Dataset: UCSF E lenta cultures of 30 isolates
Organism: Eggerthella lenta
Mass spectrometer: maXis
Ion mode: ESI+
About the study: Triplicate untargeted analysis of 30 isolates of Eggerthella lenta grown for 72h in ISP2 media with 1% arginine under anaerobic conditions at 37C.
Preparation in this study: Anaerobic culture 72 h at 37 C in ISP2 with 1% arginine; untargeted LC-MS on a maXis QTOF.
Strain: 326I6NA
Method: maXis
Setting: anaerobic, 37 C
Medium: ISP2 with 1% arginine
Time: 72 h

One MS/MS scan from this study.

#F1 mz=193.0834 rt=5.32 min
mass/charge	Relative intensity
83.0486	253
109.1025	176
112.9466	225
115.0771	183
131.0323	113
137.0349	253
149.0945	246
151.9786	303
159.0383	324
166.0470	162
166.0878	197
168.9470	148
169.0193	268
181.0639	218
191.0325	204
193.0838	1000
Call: Best ion formula, uncertain: C9H14NaO3+. A better scan would help confirm this.
